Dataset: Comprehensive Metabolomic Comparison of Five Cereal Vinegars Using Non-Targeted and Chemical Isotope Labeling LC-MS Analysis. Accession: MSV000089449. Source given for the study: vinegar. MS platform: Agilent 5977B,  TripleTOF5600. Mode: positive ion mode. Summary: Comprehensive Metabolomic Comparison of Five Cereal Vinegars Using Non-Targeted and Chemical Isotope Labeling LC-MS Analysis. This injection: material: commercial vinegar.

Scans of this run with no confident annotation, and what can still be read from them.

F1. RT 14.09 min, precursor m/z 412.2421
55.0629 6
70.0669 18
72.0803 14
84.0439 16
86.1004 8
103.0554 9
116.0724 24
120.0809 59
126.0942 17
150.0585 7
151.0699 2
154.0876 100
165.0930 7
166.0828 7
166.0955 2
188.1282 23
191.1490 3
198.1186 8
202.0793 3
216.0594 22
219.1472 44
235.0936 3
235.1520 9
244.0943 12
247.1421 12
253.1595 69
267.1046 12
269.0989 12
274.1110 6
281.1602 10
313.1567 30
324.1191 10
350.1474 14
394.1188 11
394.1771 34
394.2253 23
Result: Fragments with one fitting formula: 120.0809 C8H10N+, 103.0554 C8H7+, 84.0439 C4H6NO+, 72.0803 C4H10N+.

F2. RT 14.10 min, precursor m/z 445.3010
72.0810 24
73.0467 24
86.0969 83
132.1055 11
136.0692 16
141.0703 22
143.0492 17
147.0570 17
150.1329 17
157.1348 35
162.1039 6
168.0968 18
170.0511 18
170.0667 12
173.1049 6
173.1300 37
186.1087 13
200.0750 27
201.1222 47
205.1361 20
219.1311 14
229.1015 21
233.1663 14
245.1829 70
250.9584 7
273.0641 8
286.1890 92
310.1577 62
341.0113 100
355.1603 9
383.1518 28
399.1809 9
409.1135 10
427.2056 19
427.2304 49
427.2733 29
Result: Fragments with one fitting formula: 157.1348 C8H17N2O+, 141.0703 C11H9+, 86.0969 C5H12N+, 72.0810 C4H10N+.

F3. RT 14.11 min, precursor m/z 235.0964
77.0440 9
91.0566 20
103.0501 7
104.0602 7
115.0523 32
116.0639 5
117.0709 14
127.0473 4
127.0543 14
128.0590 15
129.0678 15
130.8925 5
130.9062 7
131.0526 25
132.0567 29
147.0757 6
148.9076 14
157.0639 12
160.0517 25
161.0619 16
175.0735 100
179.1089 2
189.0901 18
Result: Composition C13H15O4+; not identified further. Much of the strong signal is not assigned to this ion.

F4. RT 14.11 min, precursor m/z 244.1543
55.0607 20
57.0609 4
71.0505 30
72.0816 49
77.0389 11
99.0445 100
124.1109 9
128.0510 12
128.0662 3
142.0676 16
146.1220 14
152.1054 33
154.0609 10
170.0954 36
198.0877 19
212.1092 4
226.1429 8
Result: Fragments with one fitting formula: 72.0816 C4H10N+.

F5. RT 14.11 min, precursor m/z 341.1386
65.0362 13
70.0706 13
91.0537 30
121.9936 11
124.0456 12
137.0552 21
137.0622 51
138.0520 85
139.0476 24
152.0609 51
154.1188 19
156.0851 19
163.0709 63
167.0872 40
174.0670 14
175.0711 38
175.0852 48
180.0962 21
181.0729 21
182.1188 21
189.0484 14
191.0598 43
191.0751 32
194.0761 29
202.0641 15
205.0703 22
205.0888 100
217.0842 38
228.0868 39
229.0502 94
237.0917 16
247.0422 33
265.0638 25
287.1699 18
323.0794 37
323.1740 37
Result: Tentative composition C20H21O5+. This ion alone may not settle the call. Much of the strong signal is not assigned to this ion.

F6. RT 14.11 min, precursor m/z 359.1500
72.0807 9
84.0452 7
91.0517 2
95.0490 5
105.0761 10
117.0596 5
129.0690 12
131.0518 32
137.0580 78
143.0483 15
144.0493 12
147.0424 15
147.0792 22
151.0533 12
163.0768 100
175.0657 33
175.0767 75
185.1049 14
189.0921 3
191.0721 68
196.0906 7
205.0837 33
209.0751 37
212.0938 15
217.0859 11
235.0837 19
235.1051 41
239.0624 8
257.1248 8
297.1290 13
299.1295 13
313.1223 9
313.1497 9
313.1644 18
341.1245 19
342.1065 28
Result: Tentative composition C20H23O6+.

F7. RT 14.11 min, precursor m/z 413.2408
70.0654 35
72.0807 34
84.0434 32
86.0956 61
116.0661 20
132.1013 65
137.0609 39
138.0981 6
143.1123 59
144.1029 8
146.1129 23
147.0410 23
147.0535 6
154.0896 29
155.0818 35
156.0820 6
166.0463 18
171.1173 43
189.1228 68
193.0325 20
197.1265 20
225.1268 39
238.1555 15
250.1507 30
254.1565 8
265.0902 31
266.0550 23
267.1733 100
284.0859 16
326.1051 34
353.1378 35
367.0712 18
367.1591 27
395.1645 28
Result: Fragments with one fitting formula: 171.1173 C13H15+, 156.0820 C11H10N+, 144.1029 C7H14NO2+, 137.0609 C8H9O2+, 86.0956 C5H12N+, 72.0807 C4H10N+, 70.0654 C4H8N+.

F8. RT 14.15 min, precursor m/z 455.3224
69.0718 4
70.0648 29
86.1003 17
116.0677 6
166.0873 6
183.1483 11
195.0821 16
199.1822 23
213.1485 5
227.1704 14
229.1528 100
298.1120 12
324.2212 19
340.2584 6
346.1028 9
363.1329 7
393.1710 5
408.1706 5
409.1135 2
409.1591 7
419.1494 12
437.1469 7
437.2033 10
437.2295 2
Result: Composition C23H43N4O5+; not identified further. A better scan would help confirm this.

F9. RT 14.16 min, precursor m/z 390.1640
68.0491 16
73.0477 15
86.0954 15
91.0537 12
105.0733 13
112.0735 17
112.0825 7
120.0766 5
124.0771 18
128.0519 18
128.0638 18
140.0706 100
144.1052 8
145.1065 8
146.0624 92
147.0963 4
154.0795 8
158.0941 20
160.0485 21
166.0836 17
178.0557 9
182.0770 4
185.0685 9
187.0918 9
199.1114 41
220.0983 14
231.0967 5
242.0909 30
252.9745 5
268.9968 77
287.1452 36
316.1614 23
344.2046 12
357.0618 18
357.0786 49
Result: Fragments with one fitting formula: 91.0537 C7H7+, 68.0491 C4H6N+.

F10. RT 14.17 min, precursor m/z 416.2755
86.0964 27 C5H12N+
88.0410 2
98.0956 5 C6H12N+
120.0777 5 C3H10N3O2+
123.0418 3
142.0777 3
144.1021 100 C7H14NO2+
149.0592 4 C9H9O2+
176.9651 3
186.0595 5
240.1307 7
244.0921 4
245.1814 9
257.1853 41 C13H25N2O3+
270.1126 6
285.1074 4
285.1996 8
352.1533 7
370.1330 9
370.1778 13
398.1721 2
Result: C20H38N3O6+; most likely C20H37N3O6 as [M+H]+. No structure assigned.

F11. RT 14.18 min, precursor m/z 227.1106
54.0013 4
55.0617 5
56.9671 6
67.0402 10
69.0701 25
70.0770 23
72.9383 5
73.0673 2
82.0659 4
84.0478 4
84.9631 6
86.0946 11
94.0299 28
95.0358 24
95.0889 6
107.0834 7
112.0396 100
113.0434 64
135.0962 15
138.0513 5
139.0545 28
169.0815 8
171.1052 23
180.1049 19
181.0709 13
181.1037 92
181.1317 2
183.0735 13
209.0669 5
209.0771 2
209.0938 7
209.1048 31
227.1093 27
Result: Composition C11H16NO4+; not identified further. What was isolated is the M+1 isotope of that ion.

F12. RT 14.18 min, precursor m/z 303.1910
70.0676 3
76.0396 3
88.0381 3
98.0950 14
117.0626 4
130.0665 10
143.0732 3
144.1022 100 C7H14NO2+
156.0670 5
184.0733 2
186.0877 27
187.0912 5
214.0889 4
229.0822 4
257.1882 6 C13H25N2O3+ (CH2O2 lost)
285.1263 14
Result: Tentative composition C14H27N2O5+. This ion alone may not settle the call.

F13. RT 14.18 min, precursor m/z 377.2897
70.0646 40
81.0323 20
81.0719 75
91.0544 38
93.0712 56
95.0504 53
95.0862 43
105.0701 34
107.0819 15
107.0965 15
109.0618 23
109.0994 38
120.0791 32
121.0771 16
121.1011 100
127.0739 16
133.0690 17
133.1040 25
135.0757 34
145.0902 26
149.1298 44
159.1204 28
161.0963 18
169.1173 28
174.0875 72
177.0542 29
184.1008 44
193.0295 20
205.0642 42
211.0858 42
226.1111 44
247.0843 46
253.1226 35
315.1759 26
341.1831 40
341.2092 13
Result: Fragments with one fitting formula: 121.1011 C9H13+, 105.0701 C8H9+, 95.0862 C7H11+, 95.0504 C6H7O+, 91.0544 C7H7+, 70.0646 C4H8N+.

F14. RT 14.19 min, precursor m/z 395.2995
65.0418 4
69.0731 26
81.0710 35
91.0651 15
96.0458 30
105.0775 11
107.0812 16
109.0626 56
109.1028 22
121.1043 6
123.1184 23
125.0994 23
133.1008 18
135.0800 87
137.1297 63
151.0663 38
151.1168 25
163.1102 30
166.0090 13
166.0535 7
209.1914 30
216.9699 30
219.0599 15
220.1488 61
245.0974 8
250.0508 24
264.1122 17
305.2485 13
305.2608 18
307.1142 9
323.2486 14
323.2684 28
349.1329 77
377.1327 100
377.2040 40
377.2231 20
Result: Fragments with one fitting formula: 133.1008 C10H13+, 107.0812 C3H11N2O2+, 81.0710 C6H9+.

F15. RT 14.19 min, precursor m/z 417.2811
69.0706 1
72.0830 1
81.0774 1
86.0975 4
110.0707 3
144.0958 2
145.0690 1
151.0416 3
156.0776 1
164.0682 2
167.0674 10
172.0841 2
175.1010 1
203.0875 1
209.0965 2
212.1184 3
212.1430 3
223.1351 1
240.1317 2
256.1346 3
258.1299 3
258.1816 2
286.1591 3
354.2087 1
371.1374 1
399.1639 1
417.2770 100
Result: Tentative composition C20H38N3O6+. What was isolated is the M+1 isotope of that ion.

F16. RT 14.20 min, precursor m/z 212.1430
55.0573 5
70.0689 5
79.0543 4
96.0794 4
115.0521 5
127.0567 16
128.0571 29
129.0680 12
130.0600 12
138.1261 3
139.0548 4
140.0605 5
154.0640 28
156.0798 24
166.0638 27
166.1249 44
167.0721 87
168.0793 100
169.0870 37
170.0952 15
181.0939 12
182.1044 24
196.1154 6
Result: Tentative composition C15H18N+. The call may need more than this one scan.
